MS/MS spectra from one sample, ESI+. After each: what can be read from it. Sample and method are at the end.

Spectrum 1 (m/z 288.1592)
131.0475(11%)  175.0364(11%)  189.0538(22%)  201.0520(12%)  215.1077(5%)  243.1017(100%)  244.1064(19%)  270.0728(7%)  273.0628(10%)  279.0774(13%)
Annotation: Ion formula C17H22NO3+; adduct and structure open. This scan alone may not settle the call. (p = 0.97). Retention 6.1 min.
Annotated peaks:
  189.0538 C11H9O3+ (C6H13N lost)
  243.1017 C15H15O3+ (C2H7N lost)

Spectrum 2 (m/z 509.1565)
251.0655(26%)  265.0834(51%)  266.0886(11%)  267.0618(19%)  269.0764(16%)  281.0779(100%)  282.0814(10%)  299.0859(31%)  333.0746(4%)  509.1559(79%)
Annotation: Likely formula C29H26O7 ([M+Na]+, ion C29H26NaO7+). (p = 0.89). Retention 6.2 min.
Annotated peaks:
  265.0834 C15H14NaO3+
  267.0618 C14H12NaO4+
  269.0764 C14H14NaO4+
  281.0779 C15H14NaO4+
  333.0746 C20H13O5+ (C9H13NaO2 lost)
  509.1559 C29H26NaO7+ precursor

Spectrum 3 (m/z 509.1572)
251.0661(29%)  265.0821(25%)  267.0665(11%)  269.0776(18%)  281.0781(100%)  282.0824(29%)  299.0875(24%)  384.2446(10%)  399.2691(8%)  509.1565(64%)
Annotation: Reads as metal adduct ion. (p = 0.57). Retention 6.2 min.

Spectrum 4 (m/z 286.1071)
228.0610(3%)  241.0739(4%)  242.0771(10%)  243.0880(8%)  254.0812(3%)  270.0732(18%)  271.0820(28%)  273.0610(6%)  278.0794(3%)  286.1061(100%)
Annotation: Likely formula C16H15NO4 ([M+H]+, ion C16H16NO4+). (p = 0.77). Retention 6.3 min.
Ranked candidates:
  0.11 Tectochrysin, COc1cc(O)c2c(=O)cc(-c3ccccc3)oc2c1 as [M+NH4]+
  0.04 1,2-dimethoxy-4,7-dimethylphenoxazin-3-one, COc1c2nc3ccc(C)cc3oc-2c(C)c(=O)c1OC as [M+H]+
  0.85 other
Annotated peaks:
  241.0739 C14H11NO3+•
  243.0880 C14H13NO3+•
  254.0812 C15H12NO3+ (CH4O lost)
  271.0820 C15H13NO4+•
  286.1061 C16H16NO4+ precursor

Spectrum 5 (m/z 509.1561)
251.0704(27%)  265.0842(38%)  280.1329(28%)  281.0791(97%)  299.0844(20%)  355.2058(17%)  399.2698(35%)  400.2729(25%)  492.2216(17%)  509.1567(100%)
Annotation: Likely formula C29H26O7 ([M+Na]+, ion C29H26NaO7+). This scan alone may not settle the call. (p = 0.86). Retention 6.3 min.
Annotated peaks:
  251.0704 C16H11O3+
  509.1567 C29H26NaO7+ precursor

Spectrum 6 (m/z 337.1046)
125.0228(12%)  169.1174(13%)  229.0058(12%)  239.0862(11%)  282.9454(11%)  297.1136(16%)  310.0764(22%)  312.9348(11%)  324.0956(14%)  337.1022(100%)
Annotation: Best ion formula, uncertain: C18H18NaO5+. This ion alone may not settle the call. Retention 6.3 min.

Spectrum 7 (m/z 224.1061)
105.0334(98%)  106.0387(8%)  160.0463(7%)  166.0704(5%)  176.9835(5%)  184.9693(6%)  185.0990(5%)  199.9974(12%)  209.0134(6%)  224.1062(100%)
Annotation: Ion formula C15H14NO+; adduct and structure open. This scan alone may not settle the call. (p = 0.98). Retention 6.3 min.
Annotated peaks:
  105.0334 C7H5O+ (C8H9N lost)
  224.1062 C15H14NO+ precursor

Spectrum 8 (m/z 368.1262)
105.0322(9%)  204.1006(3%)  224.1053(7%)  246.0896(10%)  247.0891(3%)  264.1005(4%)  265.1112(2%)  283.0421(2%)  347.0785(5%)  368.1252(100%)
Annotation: Best ion formula, uncertain: C22H19NNaO3+. This ion alone may not settle the call. Retention 6.3 min.

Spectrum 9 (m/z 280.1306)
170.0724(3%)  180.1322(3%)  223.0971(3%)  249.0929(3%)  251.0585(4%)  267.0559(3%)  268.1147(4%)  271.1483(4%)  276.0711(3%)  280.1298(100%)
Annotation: Ion formula C16H19NNaO2+; adduct and structure open. This ion alone may not settle the call. Retention 6.3 min.

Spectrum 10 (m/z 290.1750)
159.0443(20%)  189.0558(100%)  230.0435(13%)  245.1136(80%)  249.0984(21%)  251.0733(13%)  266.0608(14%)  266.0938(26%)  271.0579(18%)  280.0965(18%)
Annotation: Ion formula C17H24NO3+; adduct and structure open. This scan alone may not settle the call. Much of the strong signal is not assigned to this ion. Retention 6.4 min.

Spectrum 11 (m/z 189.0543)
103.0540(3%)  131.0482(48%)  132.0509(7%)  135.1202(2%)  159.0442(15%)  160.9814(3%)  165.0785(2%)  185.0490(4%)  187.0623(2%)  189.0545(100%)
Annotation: Likely formula C11H8O3 ([M+H]+, ion C11H9O3+). This scan alone may not settle the call. (p = 0.80). Retention 6.4 min.
Ranked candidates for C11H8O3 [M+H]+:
  0.05 7H-benzo[f][1,3]benzodioxol-8-one, O=C1CC=Cc2cc3c(cc21)OCO3
  0.04 5H-benzo[f][1,3]benzodioxol-6-one, O=C1C=Cc2cc3c(cc2C1)OCO3
  0.03 C1=CC2OC1c1cc3c(cc12)OCO3
  0.88 other
Annotated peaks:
  103.0540 C8H7+ (C3H2O3 lost)
  131.0482 C9H7O+ (C2H2O2 lost)
  159.0442 C10H7O2+ (CH2O lost)
  189.0545 C11H9O3+ precursor

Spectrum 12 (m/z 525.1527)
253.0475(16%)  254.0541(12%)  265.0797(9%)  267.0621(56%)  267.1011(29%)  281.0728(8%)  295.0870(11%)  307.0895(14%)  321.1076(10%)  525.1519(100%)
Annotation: Ranked ion formulas (unconfirmed): C23H29N2O10S+ (82% of fragment height). Retention 6.4 min.

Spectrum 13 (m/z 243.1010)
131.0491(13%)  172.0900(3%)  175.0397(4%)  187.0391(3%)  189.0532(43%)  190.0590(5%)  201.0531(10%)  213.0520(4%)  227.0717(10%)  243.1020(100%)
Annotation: Ion formula C15H15O3+; adduct and structure open. This scan alone may not settle the call. (p = 0.97). Retention 6.4 min.
Annotated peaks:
  131.0491 C9H7O+ (C6H8O2 lost)
  187.0391 C11H7O3+ (C4H8 lost)
  189.0532 C11H9O3+ (C4H6 lost)
  201.0531 C12H9O3+ (C3H6 lost)
  243.1020 C15H15O3+ precursor

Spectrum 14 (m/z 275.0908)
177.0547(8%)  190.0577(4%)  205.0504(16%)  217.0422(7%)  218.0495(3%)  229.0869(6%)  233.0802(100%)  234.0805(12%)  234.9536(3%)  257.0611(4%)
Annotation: Best ion formula, uncertain: C15H15O5+. This scan alone may not settle the call. (p = 0.79). Retention 6.5 min.
Annotated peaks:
  177.0547 C10H9O3+ (C5H6O2 lost)
  233.0802 C13H13O4+ (C2H2O lost)

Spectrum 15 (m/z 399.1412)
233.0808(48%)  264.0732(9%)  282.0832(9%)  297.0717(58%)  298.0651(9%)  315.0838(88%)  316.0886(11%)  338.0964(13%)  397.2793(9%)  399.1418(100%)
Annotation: Best ion formula, uncertain: C20H24NaO7+. (p = 0.84). Retention 6.5 min.
Ranked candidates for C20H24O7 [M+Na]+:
  0.10 Lobatin b, C=C1C(=O)OC2C=C(C)C3=CC(=O)C(C)(O3)C(O)C(OC(=O)CC(C)C)C12
  0.08 Budlein A isolvalerate, C=C1C(=O)OC2C=C(CO)C3=CC(=O)C(C)(CC(OC(=O)CC(C)C)C12)O3
  0.03 C=C1C(=O)OC2C=C(CO)C3=CC(=O)C(C)(CC(OC(=O)C(C)CC)C12)O3
  0.79 other
Annotated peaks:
  233.0808 C13H13O4+ (C7H11NaO3 lost)
  297.0717 C15H14NaO5+ (C5H10O2 lost)
  399.1418 C20H24NaO7+ precursor

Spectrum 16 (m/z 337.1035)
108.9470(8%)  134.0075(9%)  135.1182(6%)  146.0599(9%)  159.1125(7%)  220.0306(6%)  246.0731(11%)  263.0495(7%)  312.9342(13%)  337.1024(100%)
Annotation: Best ion formula, uncertain: C18H18NaO5+. This ion alone may not settle the call. Retention 6.5 min.

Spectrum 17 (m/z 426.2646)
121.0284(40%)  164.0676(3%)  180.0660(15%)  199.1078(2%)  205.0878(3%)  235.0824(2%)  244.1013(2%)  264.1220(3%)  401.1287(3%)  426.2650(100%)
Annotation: Likely formula C26H35NO4 ([M+H]+, ion C26H36NO4+). This scan alone may not settle the call. (p = 0.70). Retention 6.5 min.
Annotated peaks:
  121.0284 C7H5O2+
  180.0660 C9H10NO3+
  264.1220 C14H18NO4+ (C12H18 lost)
  426.2650 C26H36NO4+ precursor

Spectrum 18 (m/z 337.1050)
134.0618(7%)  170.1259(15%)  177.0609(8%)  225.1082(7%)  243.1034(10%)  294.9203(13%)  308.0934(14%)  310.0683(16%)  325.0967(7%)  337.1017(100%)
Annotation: Best ion formula, uncertain: C18H18NaO5+. This ion alone may not settle the call. Retention 6.5 min.

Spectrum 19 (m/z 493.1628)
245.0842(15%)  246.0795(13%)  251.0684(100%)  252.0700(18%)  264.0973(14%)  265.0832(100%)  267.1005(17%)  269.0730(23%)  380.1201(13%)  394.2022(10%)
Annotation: Likely formula C29H26O6 ([M+Na]+, ion C29H26NaO6+). This scan alone may not settle the call. (p = 0.75). Retention 6.5 min.
Annotated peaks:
  265.0832 C15H14NaO3+
  267.1005 C17H15O3+
  380.1201 C20H21NaO6+•

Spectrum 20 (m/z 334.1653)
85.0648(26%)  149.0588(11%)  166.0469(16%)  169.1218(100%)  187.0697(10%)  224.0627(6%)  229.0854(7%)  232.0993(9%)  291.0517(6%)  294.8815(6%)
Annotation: Best ion formula, uncertain: C18H24NO5+. (p = 0.60). Retention 6.5 min.
Annotated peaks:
  85.0648 C5H9O+
  149.0588 C9H9O2+ (C9H15NO3 lost)
  169.1218 C10H17O2+ (C8H7NO3 lost)
  229.0854 C14H13O3+ (C4H11NO2 lost)

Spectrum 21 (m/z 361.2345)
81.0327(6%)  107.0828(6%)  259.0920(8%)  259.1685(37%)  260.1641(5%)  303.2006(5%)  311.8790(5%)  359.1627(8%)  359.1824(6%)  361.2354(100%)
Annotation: Likely formula C20H34O4 ([M+Na]+, ion C20H34NaO4+). (p = 0.70). Retention 6.5 min.
Annotated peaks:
  81.0327 C5H5O+
  259.1685 C17H23O2+ (C3H11NaO2 lost)
  361.2354 C20H34NaO4+ precursor

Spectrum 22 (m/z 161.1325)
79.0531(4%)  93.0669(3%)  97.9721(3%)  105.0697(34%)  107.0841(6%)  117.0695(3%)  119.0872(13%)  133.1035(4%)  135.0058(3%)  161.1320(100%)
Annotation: Ion formula C12H17+; adduct and structure open. This scan alone may not settle the call. (p = 0.97). Retention 6.6 min.
Annotated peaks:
  79.0531 C6H7+ (C6H10 lost)
  105.0697 C8H9+ (C4H8 lost)
  117.0695 C9H9+ (C3H8 lost)
  161.1320 C12H17+ precursor

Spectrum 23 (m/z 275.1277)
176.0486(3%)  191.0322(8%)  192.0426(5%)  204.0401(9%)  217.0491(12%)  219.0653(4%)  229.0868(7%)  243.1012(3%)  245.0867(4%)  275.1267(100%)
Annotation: Likely formula C16H18O4 ([M+H]+, ion C16H19O4+). Retention 6.6 min.

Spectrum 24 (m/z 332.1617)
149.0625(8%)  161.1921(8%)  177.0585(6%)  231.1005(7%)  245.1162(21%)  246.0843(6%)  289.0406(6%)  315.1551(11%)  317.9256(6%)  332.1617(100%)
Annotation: Best ion formula, uncertain: C20H23NNaO2+. This ion alone may not settle the call. Retention 6.6 min.

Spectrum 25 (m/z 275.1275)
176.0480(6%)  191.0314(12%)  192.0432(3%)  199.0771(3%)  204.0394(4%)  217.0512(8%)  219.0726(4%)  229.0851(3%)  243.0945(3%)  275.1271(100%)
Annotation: Ion formula C16H19O4+; adduct and structure open. This scan alone may not settle the call. Retention 6.7 min.

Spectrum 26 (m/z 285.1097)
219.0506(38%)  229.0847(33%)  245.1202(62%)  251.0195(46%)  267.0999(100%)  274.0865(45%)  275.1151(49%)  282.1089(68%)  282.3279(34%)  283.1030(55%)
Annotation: Best ion formula, uncertain: C15H18NaO4+. Much of the strong signal is not assigned to this ion. Retention 6.7 min.

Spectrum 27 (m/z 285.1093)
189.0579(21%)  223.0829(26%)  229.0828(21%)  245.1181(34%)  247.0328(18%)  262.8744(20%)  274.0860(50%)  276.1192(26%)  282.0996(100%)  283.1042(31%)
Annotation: Best ion formula, uncertain: C15H18NaO4+. This scan alone may not settle the call. Much of the strong signal is not assigned to this ion. Retention 6.7 min.

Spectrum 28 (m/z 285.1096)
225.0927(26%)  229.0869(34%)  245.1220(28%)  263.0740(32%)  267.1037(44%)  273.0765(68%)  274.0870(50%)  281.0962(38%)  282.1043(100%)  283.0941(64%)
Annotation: Best ion formula, uncertain: C15H18NaO4+. This scan alone may not settle the call. Much of the strong signal is not assigned to this ion. Retention 6.7 min.

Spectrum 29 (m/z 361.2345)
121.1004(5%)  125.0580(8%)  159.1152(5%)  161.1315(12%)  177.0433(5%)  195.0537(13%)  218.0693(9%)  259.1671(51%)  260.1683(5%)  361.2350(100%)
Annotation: Likely formula C20H34O4 ([M+Na]+, ion C20H34NaO4+). (p = 0.89). Retention 6.7 min.
Annotated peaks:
  121.1004 C9H13+
  161.1315 C12H17+
  361.2350 C20H34NaO4+ precursor

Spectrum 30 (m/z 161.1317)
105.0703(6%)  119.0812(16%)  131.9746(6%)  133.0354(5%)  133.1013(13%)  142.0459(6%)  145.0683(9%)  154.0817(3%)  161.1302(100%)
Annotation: Mass differences fit C2H4 to 133.1013. By mass alone: 133.1013 C10H13+, 105.0703 C8H9+. Retention 6.8 min.

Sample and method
Source: Citrus sinensis
Instrument: maXis 4G
Preparation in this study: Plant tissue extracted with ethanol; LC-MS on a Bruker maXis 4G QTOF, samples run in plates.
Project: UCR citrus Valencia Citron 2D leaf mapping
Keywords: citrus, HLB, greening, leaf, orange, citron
